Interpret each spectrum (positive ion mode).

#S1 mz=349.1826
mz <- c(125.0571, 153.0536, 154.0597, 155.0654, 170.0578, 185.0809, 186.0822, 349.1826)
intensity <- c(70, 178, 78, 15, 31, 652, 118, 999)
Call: Ion formula probably C14H30NaO8+. Another ion of the same compound would help confirm this. tR 1.9 min.

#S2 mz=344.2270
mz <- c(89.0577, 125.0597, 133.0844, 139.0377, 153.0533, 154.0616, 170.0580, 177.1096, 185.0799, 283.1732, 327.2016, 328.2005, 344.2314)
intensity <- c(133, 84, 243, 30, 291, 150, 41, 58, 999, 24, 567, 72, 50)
ion <- c(NA, "C7H9O2+", "C6H13O3+", NA, "C8H9O3+ loss of C6H25NO5", "C8H10O3+•", NA, NA, "C9H13O4+ loss of C5H21NO4", NA, NA, NA, NA)
Call: [M+NH4]+ of C14H30O8; best candidate, uncertain: heptaethylene glycol, OCCOCCOCCOCCOCCOCCOCCO. This scan alone may not settle the call. tR 2.0 min.
Possible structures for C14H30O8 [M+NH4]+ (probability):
heptaethylene glycol, OCCOCCOCCOCCOCCOCCOCCO 0.54
none of these 0.46

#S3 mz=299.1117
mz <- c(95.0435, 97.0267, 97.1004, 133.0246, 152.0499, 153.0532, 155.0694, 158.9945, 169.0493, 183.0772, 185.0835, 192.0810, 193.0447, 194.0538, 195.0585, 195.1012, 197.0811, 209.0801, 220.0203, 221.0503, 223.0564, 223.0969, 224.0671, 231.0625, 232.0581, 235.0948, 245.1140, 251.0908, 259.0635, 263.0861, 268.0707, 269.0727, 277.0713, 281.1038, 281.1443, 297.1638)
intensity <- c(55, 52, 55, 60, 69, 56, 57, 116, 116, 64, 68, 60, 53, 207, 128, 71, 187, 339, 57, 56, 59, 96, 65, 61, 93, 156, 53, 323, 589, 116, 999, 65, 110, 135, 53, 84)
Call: The ion is C14H19O7+. Another ion of the same compound would help confirm this. Much of the strong signal is not assigned to this ion. tR 2.0 min.

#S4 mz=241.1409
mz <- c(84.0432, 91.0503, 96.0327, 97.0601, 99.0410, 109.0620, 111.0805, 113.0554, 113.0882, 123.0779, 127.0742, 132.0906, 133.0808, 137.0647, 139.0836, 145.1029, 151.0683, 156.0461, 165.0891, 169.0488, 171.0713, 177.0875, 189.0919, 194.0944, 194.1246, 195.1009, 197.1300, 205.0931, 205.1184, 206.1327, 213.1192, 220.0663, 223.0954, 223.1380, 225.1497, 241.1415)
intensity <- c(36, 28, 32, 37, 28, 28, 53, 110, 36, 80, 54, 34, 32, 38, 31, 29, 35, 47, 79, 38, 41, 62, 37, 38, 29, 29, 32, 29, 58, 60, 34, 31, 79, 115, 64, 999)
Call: Neutral losses: 2 H2O to 205.1184. Low-mass fragments fit 169.0488 C8H9O4+. tR 2.0 min.

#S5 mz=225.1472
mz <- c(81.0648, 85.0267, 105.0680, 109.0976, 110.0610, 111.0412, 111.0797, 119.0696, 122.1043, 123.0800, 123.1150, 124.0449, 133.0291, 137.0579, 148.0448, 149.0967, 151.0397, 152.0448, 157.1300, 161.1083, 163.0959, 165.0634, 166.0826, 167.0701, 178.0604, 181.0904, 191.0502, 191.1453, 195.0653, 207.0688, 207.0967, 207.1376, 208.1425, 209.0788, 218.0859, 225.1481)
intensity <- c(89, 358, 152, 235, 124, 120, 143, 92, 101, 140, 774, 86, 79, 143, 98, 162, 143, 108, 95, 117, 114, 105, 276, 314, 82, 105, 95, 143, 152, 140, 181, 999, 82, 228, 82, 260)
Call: The ion is C13H21O3+. This scan alone may not settle the call. Much of the strong signal is not assigned to this ion. tR 2.0 min.

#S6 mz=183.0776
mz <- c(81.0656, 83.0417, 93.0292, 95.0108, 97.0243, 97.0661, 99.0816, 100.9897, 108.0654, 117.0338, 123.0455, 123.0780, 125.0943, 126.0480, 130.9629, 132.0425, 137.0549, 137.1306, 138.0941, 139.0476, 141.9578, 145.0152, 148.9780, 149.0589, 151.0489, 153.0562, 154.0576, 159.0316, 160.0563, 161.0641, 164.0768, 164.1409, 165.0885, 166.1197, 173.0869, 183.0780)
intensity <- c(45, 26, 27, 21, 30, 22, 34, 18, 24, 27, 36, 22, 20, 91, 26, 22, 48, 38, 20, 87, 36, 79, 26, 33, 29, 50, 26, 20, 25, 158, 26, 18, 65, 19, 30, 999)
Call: Ion formula probably C6H16O4P+. This scan alone may not settle the call. tR 2.1 min.

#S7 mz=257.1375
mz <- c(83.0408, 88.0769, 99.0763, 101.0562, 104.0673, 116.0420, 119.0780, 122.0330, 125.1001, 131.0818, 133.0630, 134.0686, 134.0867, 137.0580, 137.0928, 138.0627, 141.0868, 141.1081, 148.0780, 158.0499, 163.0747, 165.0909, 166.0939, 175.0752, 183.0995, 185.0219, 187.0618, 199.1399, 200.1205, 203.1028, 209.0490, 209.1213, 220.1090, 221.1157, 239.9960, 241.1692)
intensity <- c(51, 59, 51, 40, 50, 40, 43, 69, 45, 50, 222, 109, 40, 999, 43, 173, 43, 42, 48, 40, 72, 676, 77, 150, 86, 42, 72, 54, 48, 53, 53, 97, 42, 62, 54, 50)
ion <- c(NA, NA, NA, NA, NA, NA, NA, NA, NA, NA, NA, NA, NA, "C8H9O2+ loss of C5H12O3", NA, NA, NA, NA, NA, NA, "C10H11O2+ loss of C3H10O3", "C10H13O2+ loss of C3H8O3", NA, "C11H11O2+ loss of C2H10O3", NA, NA, NA, NA, NA, NA, NA, NA, NA, "C13H17O3+ loss of 2 H2O", NA, NA)
Call: The ion is C13H21O5+. This scan alone may not settle the call. tR 2.1 min.

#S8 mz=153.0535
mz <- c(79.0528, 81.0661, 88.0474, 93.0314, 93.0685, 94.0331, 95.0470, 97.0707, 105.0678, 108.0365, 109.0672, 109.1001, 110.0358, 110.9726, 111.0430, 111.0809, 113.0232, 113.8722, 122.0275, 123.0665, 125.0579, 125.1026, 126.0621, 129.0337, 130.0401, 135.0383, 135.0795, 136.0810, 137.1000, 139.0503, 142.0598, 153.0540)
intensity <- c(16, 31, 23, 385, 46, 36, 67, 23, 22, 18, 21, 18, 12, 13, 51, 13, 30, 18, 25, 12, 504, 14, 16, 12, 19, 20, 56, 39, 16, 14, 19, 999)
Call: Neutral losses: CO to 125.0579, C2H2O to 111.0430, C2H4O2 to 93.0314. Low-mass fragments fit 113.0232 C5H5O3+. tR 2.1 min.

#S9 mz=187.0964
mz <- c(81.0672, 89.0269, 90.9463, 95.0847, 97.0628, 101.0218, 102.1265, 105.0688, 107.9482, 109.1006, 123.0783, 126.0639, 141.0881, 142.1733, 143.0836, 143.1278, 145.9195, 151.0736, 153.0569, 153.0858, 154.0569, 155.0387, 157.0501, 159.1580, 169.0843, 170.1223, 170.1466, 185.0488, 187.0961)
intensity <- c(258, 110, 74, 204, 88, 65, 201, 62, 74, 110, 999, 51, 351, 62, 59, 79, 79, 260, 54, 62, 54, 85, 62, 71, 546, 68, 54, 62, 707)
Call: The ion is C9H15O4+. This scan alone may not settle the call. tR 2.1 min.

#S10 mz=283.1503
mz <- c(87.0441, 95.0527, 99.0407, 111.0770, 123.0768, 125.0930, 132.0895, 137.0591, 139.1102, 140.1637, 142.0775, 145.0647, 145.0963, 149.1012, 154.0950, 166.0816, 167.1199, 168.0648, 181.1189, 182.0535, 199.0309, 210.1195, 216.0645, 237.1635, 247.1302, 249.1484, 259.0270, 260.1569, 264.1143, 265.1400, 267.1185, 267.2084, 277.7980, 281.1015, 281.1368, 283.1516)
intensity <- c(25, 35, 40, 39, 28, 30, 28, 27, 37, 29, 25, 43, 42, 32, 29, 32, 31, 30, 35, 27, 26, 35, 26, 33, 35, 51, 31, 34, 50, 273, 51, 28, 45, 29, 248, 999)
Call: Ion formula probably C13H24NaO5+. This scan alone may not settle the call. tR 2.2 min.

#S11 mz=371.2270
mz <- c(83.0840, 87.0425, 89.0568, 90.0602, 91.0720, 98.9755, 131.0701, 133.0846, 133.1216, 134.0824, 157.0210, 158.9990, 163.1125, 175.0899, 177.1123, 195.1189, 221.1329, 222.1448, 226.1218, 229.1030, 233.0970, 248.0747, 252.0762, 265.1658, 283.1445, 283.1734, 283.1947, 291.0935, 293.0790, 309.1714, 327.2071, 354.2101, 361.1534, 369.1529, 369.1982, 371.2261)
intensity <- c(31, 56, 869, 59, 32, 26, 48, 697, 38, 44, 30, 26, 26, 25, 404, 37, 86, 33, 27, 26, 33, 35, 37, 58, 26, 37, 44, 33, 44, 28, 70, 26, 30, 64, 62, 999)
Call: The ion is C16H35O9+. This scan alone may not settle the call. tR 2.2 min.

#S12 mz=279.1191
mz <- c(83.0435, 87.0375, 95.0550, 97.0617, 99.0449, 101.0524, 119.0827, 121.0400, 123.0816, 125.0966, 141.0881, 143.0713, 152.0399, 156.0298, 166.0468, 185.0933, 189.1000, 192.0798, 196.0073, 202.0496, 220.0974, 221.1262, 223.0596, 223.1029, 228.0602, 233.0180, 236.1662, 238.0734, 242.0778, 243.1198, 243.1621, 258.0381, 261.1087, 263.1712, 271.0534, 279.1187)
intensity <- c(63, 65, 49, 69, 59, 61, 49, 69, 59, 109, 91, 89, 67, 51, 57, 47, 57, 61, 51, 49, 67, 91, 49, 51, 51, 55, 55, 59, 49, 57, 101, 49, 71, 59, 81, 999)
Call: Ion formula probably C13H20NaO5+. Another ion of the same compound would help confirm this. tR 2.2 min.

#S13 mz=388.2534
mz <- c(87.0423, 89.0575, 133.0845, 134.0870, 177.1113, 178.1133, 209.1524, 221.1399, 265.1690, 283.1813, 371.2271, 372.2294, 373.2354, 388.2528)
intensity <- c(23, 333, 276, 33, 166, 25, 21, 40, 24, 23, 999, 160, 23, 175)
ion <- c(NA, NA, "C6H13O3+", NA, "C8H17O4+", NA, NA, NA, NA, NA, "C16H35O9+ loss of NH3", NA, NA, NA)
Call: [M+NH4]+ of C16H34O9, probably Octaethylene glycol, OCCOCCOCCOCCOCCOCCOCCOCCO. This scan alone may not settle the call. tR 2.2 min.
Possible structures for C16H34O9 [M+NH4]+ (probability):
Octaethylene glycol, OCCOCCOCCOCCOCCOCCOCCOCCO 0.78
none of these 0.22

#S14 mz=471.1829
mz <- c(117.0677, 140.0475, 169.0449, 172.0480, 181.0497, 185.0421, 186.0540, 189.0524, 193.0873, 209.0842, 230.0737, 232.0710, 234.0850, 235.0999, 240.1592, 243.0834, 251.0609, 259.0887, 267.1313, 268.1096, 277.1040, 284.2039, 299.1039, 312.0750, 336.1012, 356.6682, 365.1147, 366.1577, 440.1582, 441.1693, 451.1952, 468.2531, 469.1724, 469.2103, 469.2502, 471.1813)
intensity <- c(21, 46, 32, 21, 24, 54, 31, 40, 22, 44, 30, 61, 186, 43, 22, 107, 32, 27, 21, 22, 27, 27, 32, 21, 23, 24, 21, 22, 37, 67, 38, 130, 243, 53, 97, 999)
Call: The ion is C20H32NaO11+. Another ion of the same compound would help confirm this. tR 2.3 min.

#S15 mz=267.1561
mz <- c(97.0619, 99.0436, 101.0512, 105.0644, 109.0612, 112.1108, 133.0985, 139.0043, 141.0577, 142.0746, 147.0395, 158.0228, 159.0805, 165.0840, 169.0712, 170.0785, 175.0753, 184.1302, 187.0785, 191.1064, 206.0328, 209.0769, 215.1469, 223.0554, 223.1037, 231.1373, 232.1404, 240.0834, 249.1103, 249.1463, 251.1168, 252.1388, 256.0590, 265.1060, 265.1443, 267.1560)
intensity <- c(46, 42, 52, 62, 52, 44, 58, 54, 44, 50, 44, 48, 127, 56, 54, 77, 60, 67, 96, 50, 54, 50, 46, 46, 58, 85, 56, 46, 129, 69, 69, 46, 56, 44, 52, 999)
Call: Ion formula probably C13H24NaO4+. This scan alone may not settle the call. tR 2.3 min.

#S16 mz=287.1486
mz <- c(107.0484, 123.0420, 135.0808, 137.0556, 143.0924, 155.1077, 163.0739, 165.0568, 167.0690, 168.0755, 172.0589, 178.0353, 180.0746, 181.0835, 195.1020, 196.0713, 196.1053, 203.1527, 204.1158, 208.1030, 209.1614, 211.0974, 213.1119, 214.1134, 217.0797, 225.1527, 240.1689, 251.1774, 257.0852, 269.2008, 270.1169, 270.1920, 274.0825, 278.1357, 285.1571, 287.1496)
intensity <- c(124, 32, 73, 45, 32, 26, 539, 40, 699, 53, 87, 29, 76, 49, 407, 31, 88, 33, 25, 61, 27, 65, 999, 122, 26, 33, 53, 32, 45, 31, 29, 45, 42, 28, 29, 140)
ion <- c("C7H7O+ loss of C7H16O5", NA, NA, NA, NA, NA, NA, NA, "C9H11O3+ loss of C5H12O3", NA, NA, NA, NA, NA, NA, NA, NA, NA, NA, NA, NA, NA, "C11H17O4+ loss of C3H6O2", NA, NA, NA, NA, NA, NA, NA, NA, NA, NA, NA, NA, "C14H23O6+ precursor")
Call: Ion formula probably C14H23O6+. This scan alone may not settle the call. tR 2.3 min.
